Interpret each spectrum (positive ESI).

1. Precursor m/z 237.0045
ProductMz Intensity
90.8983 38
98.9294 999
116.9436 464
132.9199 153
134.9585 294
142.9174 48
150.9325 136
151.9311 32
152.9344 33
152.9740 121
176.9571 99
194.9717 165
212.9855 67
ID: Likely inorganic or metal-containing ion. (p = 0.80). RT = 0.1 min

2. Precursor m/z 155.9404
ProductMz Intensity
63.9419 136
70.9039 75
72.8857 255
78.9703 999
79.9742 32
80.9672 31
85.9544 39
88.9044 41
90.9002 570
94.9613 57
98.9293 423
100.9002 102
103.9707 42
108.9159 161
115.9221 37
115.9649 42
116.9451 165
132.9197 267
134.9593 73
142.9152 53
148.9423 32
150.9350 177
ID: Likely inorganic or metal-containing ion. (p = 0.80). RT = 0.7 min

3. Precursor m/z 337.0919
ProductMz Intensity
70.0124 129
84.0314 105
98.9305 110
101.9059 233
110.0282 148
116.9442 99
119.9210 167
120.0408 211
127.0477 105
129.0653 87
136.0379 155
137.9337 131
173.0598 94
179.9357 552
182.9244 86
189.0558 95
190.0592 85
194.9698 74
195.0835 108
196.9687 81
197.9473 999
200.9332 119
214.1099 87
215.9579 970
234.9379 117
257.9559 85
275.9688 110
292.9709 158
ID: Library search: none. No formula scored well. RT = 0.7 min

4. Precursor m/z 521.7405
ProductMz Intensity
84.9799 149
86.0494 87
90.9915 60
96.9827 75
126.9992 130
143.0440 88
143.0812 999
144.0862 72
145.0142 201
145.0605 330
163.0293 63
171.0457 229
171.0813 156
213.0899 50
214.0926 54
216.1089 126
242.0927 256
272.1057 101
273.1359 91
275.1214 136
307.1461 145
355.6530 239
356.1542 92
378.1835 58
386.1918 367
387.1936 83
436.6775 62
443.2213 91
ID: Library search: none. No formula scored well. RT = 0.6 min

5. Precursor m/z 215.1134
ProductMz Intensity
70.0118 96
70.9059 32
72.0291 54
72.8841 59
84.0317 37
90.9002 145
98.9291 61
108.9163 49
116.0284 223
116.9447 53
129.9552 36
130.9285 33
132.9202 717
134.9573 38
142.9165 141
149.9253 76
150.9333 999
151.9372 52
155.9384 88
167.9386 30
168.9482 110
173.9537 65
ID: Likely inorganic or metal-containing ion. (p = 0.80). RT = 0.5 min

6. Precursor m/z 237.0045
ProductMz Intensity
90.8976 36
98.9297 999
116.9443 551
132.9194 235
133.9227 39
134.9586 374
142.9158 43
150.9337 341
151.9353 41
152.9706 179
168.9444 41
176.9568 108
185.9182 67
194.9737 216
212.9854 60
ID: Likely inorganic or metal-containing ion. (p = 0.80). RT = 0.1 min

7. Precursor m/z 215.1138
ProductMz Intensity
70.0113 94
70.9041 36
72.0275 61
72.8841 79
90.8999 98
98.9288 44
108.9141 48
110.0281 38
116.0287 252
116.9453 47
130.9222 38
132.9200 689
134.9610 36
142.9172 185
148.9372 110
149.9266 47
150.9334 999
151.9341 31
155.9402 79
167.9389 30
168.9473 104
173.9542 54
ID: Likely inorganic or metal-containing ion. (p = 0.80). RT = 0.6 min

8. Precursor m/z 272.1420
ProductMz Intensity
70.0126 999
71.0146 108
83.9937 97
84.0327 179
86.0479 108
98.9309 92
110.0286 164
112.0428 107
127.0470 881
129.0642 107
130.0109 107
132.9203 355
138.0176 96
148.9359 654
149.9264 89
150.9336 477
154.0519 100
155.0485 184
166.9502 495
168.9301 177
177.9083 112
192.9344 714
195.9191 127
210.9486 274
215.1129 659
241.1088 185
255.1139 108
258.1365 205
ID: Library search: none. No formula scored well. Mass differences fit NH3 to 255.1139. RT = 0.6 min

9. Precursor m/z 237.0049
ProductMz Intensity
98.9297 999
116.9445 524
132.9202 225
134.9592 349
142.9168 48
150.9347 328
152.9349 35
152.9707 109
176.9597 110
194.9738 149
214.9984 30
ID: Likely inorganic or metal-containing ion. (p = 0.80). RT = 0.2 min

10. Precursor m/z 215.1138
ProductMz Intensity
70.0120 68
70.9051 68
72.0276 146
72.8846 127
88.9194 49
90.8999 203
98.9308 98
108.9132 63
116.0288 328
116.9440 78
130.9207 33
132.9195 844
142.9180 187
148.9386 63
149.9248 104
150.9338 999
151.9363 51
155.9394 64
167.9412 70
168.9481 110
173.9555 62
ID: Likely inorganic or metal-containing ion. (p = 0.80). RT = 0.5 min

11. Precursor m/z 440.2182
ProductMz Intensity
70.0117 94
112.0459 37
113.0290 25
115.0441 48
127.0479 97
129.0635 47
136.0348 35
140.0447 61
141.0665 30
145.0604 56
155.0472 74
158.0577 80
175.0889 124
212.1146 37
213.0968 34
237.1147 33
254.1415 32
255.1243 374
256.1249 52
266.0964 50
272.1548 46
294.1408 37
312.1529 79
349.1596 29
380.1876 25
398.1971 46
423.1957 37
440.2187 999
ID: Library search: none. No formula scored well. RT = 0.5 min

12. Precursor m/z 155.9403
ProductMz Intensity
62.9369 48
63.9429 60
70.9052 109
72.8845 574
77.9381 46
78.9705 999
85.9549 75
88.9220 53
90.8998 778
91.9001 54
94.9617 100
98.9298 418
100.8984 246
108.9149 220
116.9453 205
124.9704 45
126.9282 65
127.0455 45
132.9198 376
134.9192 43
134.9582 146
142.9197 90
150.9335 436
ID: Likely inorganic or metal-containing ion. (p = 0.80). RT = 0.1 min

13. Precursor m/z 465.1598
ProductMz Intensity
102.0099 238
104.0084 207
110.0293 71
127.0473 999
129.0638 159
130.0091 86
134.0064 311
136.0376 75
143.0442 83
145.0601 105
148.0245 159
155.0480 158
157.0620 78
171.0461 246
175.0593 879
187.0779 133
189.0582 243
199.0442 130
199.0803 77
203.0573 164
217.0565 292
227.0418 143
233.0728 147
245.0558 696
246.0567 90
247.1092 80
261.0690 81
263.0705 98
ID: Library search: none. No formula scored well. RT = 0.4 min

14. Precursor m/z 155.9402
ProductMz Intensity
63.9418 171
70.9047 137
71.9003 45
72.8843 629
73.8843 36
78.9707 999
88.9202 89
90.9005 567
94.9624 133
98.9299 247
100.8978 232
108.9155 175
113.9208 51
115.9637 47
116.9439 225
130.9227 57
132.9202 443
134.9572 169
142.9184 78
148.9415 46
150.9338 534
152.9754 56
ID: Likely inorganic or metal-containing ion. (p = 0.80). RT = 0.1 min

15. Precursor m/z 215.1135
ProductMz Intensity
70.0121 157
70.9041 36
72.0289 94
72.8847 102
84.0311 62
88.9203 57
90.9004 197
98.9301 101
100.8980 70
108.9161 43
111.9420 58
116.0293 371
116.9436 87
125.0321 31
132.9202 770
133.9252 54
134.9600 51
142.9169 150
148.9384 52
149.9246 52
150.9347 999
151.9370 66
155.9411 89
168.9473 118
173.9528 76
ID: Likely inorganic or metal-containing ion. (p = 0.80). RT = 0.5 min

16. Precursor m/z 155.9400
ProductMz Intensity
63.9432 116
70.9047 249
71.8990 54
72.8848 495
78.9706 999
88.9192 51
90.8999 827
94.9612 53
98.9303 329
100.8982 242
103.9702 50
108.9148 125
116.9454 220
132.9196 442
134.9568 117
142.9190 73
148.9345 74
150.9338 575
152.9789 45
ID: Likely inorganic or metal-containing ion. (p = 0.80). RT = 0.1 min

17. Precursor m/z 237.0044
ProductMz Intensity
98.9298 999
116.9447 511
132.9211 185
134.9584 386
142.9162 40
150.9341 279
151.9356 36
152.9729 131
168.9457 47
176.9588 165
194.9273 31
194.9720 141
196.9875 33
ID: Likely inorganic or metal-containing ion. (p = 0.80). RT = 0.1 min

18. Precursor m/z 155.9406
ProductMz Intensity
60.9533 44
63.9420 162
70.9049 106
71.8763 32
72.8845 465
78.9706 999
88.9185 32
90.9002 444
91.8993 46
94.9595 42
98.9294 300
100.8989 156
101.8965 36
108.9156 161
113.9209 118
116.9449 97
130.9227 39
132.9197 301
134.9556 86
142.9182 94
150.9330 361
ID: Likely inorganic or metal-containing ion. (p = 0.80). RT = 0.7 min

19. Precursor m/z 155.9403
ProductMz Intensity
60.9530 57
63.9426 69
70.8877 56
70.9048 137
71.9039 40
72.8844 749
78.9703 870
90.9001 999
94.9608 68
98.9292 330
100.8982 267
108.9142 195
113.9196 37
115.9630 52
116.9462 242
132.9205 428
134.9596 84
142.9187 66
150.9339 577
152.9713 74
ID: Likely inorganic or metal-containing ion. (p = 0.80). RT = 0.1 min

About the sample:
Organism or sample type: Bifidobacterium longum subsp. infantis
Mass spectrometer: impact HD
Sample: time: 48 h; extract: 50% methanol-water; treatment: coffee extract; setting: anaerobic; strain: ATCC 15697; medium: diluted BHI
Title: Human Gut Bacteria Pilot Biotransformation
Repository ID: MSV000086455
